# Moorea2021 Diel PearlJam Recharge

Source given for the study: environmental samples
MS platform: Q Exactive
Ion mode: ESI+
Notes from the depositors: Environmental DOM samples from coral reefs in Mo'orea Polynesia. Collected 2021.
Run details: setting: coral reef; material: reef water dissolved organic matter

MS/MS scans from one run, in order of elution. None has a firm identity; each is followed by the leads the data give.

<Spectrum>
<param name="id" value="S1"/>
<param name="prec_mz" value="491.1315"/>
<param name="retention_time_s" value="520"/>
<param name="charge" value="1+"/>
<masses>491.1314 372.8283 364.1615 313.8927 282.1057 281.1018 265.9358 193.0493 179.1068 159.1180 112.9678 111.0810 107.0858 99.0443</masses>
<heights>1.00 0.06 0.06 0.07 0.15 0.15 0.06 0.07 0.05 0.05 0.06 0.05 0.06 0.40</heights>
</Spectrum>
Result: C22H28KO10+; most likely C22H28O10 as [M+K]+. No structure assigned. Class: Carboxylic acids and derivatives. Another ion of the same compound would help confirm this.

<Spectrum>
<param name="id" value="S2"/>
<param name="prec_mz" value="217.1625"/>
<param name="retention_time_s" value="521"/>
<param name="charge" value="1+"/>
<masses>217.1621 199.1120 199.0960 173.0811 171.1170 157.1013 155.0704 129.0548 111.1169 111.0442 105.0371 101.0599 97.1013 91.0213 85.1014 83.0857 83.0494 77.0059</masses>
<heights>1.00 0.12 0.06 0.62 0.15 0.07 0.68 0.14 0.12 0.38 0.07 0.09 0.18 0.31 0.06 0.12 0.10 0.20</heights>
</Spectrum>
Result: Ion formula probably C12H25OS+. The call may need more than this one scan.

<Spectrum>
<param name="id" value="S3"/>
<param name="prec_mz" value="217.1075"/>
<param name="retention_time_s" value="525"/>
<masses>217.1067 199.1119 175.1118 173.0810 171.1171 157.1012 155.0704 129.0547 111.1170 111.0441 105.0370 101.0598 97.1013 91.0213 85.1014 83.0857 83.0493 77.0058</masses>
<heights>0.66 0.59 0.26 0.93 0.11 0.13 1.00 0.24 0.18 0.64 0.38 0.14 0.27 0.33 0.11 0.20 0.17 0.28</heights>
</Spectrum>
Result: Fragment formulas: 173.0810 C8H13O4+, 155.0704 C8H11O3+, 111.0441 C6H7O2+. Ion formula probably C10H17O5+.

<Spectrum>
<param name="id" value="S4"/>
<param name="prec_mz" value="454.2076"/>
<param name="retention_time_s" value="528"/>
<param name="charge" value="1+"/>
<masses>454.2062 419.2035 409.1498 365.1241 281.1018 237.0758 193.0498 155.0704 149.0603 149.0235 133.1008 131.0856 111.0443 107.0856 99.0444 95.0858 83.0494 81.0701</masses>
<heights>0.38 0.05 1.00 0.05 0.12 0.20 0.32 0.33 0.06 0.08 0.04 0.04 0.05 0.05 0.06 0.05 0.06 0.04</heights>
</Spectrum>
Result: Precursor loses C2H7N to 409.1498. Ion formula probably C22H32NO9+. The call may need more than this one scan.

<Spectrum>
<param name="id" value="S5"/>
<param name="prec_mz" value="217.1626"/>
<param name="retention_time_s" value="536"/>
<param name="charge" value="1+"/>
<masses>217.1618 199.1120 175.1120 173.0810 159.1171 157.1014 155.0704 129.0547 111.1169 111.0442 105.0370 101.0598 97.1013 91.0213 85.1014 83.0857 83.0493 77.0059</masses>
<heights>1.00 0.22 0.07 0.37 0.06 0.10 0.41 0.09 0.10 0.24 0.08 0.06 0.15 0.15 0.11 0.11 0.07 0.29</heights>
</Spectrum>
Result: Ion formula probably C12H25OS+. The call may need more than this one scan.

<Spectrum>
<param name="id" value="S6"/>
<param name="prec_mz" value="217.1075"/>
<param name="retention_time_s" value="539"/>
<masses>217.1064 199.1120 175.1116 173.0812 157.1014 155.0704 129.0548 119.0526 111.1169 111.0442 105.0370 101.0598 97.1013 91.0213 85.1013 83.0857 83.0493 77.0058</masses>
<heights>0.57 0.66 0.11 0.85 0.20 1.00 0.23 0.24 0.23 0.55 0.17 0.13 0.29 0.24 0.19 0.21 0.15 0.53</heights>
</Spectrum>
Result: Fragment formulas: 173.0812 C8H13O4+, 155.0704 C8H11O3+, 111.0442 C6H7O2+, 97.1013 C7H13+. Ion formula probably C10H17O5+. May be an in-source fragment.

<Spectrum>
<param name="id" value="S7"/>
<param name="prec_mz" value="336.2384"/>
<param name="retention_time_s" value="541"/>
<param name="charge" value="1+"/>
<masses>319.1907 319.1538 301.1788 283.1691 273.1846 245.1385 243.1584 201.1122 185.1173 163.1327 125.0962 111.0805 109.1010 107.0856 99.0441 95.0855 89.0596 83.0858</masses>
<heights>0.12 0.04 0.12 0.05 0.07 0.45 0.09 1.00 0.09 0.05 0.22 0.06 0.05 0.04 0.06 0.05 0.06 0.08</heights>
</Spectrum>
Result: Assigned ions: 243.1584 C13H23O4+, 125.0962 C8H13O+. C16H34NO6+; most likely C16H30O6 as [M+NH4]+. No structure assigned. Much of the strong signal is not assigned to this ion.

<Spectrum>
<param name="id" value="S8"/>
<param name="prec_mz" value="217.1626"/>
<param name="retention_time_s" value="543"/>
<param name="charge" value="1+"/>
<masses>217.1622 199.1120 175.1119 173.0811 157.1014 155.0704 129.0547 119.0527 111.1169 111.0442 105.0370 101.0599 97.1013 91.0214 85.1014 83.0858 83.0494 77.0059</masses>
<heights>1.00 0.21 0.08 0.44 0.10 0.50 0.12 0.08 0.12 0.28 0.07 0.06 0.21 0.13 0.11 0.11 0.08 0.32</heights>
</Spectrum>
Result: Ion formula probably C12H25OS+. The call may need more than this one scan.
